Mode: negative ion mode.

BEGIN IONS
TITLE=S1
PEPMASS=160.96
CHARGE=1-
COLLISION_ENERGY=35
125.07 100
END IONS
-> The ion is C6H3Cl2O-. Possibly formed in the source. Observed at 49.2 min.

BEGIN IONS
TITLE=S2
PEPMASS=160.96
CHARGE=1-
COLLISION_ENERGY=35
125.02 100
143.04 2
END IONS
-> Best ion formula, uncertain: C6H3Cl2O-. Possibly formed in the source. Observed at 49.1 min.

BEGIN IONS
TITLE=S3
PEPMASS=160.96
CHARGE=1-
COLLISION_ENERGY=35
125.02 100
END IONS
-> Best ion formula, uncertain: C6H3Cl2O-. Possibly formed in the source. Observed at 49.1 min.

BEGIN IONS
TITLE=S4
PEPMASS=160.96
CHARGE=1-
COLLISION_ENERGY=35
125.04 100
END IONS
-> Best ion formula, uncertain: C6H3Cl2O-. Possibly formed in the source. Observed at 48.7 min.

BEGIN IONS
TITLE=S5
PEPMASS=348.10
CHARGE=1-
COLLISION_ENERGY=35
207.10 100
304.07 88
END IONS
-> Tentatively Ampicillin, CC1(C)SC2C(NC(=O)C(N)c3ccccc3)C(=O)N2C1C(=O)O or a related isomer (C16H19N3O4S, [M-H]-). This scan alone may not settle the call. Estimated probability 0.68. Observed at 48.9 min.
Ranked candidates for C16H19N3O4S [M-H]-: 68% Ampicillin, CC1(C)SC2C(NC(=O)C(N)c3ccccc3)C(=O)N2C1C(=O)O; 3% Penicillin T, CC1(C)SC2C(NC(=O)Cc3ccc(N)cc3)C(=O)N2C1C(=O)O; 29% none of these

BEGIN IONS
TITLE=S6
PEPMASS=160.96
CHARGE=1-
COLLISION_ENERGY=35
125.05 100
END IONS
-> Best ion formula, uncertain: C6H3Cl2O-. Possibly formed in the source. Observed at 49.0 min.

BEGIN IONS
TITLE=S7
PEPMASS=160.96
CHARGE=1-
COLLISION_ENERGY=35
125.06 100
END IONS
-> Best ion formula, uncertain: C6H3Cl2O-. Possibly formed in the source. Observed at 49.3 min.

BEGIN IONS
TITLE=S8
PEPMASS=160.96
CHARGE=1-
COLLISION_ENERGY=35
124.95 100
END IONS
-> Best ion formula, uncertain: C6H3Cl2O-. Possibly formed in the source. Observed at 49.0 min.

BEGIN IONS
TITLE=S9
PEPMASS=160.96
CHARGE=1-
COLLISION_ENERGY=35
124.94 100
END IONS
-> The ion is C6H3Cl2O-. Possibly formed in the source. Observed at 49.4 min.

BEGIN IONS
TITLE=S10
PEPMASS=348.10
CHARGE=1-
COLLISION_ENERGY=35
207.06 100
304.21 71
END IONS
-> Tentatively Ampicillin, CC1(C)SC2C(NC(=O)C(N)c3ccccc3)C(=O)N2C1C(=O)O or a related isomer (C16H19N3O4S, [M-H]-). Estimated probability 0.64. Observed at 48.8 min.
Ranked candidates for C16H19N3O4S [M-H]-: 49% Ampicillin, CC1(C)SC2C(NC(=O)C(N)c3ccccc3)C(=O)N2C1C(=O)O; 51% none of these

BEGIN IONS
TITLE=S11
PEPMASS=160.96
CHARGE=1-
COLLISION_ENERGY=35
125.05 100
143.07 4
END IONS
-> Best ion formula, uncertain: C6H3Cl2O-. Possibly formed in the source. Observed at 48.6 min.

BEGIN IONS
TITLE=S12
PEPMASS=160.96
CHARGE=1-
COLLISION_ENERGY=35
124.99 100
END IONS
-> Best ion formula, uncertain: C6H3Cl2O-. Possibly formed in the source. Observed at 49.2 min.

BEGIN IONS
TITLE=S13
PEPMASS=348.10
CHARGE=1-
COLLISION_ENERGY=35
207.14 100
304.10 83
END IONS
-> Best ion formula, uncertain: C16H18N3O4S-. This scan alone may not settle the call. Observed at 49.1 min.

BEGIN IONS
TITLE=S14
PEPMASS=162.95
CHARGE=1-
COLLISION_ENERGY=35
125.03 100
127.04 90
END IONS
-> Reads as inorganic or metal-containing ion. This scan alone may not settle the call. Estimated probability 0.78. Observed at 49.2 min.

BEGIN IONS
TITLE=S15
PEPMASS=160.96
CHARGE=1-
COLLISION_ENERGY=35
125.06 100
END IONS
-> Best ion formula, uncertain: C6H3Cl2O-. Possibly formed in the source. Observed at 49.2 min.

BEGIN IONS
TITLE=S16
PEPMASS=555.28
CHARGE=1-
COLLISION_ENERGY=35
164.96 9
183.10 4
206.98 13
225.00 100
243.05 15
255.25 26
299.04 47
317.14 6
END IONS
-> Probably SQMG 16:0, C25H48O11S, as [M-H]-. Estimated probability 0.74. Observed at 49.0 min.

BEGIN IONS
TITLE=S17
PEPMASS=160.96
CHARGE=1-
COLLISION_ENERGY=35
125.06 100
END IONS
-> Best ion formula, uncertain: C6H3Cl2O-. Possibly formed in the source. Observed at 48.6 min.

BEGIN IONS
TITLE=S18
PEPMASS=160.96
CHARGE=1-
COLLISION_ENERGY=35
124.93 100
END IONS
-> The ion is C6H3Cl2O-. Possibly formed in the source. Observed at 48.5 min.

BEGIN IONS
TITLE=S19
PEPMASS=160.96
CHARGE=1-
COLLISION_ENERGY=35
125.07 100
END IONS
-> The ion is C6H3Cl2O-. Possibly formed in the source. Observed at 48.8 min.

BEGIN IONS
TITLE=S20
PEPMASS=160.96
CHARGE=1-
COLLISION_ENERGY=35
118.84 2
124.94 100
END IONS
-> The ion is C6H3Cl2O-. Possibly formed in the source. Observed at 49.2 min.

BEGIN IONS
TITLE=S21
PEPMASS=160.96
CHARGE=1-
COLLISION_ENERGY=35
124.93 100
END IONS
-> Best ion formula, uncertain: C6H3Cl2O-. Possibly formed in the source. Observed at 49.1 min.

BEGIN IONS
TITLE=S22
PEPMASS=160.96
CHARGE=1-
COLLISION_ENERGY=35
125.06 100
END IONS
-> Best ion formula, uncertain: C6H3Cl2O-. Possibly formed in the source. Observed at 49.4 min.

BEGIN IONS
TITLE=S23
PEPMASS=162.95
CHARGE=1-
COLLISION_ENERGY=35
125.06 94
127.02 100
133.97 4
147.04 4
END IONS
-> Reads as inorganic or metal-containing ion. This scan alone may not settle the call. Estimated probability 0.78. Observed at 49.2 min.

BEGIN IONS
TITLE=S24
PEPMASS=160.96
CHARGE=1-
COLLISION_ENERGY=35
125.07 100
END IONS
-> The ion is C6H3Cl2O-. Possibly formed in the source. Observed at 48.5 min.

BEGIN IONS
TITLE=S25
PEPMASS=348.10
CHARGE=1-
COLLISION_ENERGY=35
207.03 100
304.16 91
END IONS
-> Tentatively Ampicillin, CC1(C)SC2C(NC(=O)C(N)c3ccccc3)C(=O)N2C1C(=O)O or a related isomer (C16H19N3O4S, [M-H]-). This scan alone may not settle the call. Estimated probability 0.68. Observed at 49.3 min.
Ranked candidates for C16H19N3O4S [M-H]-: 68% Ampicillin, CC1(C)SC2C(NC(=O)C(N)c3ccccc3)C(=O)N2C1C(=O)O; 3% Penicillin T, CC1(C)SC2C(NC(=O)Cc3ccc(N)cc3)C(=O)N2C1C(=O)O; 29% none of these

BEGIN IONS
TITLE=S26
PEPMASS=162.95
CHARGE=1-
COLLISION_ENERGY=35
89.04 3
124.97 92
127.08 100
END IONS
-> Reads as inorganic or metal-containing ion. This scan alone may not settle the call. Estimated probability 0.78. Observed at 49.2 min.

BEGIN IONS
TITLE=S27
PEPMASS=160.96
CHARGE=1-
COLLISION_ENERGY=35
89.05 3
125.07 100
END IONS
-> The ion is C6H3Cl2O-. Possibly formed in the source. Observed at 48.9 min.

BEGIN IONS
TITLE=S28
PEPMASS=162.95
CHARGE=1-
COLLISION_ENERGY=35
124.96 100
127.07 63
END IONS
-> Reads as inorganic or metal-containing ion. This scan alone may not settle the call. Estimated probability 0.78. Observed at 49.3 min.

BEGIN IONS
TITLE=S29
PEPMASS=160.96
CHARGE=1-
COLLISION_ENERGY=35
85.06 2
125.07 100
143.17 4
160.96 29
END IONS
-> Best ion formula, uncertain: C6H3Cl2O-. Possibly formed in the source. Observed at 48.9 min.

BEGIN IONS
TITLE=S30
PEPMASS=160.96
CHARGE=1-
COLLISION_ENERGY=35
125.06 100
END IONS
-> The ion is C6H3Cl2O-. Possibly formed in the source. Observed at 48.5 min.

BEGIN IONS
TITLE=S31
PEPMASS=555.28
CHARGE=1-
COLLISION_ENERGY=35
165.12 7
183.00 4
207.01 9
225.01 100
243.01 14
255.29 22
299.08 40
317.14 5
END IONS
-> Best ion formula, uncertain: C25H47O11S-. Observed at 48.6 min.

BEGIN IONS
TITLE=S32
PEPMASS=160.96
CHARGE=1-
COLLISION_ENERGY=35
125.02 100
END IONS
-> Best ion formula, uncertain: C6H3Cl2O-. Possibly formed in the source. Observed at 48.8 min.

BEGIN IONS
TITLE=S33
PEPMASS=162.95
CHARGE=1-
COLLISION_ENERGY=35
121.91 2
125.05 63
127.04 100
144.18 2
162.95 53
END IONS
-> Reads as inorganic or metal-containing ion. This scan alone may not settle the call. Estimated probability 0.78. Observed at 49.4 min.

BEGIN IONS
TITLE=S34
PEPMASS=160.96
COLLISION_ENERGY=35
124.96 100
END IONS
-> The ion is C6H3Cl2O-. Possibly formed in the source. Observed at 49.4 min.

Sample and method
Listed for the study as a whole: Jatropha curcas, blank sample
Mass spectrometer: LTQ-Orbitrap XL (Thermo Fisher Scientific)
Sample metadata: isolate: KDRI2022_SE15_JC0001; tissue: fruit; organism: Jatropha curcas
Title: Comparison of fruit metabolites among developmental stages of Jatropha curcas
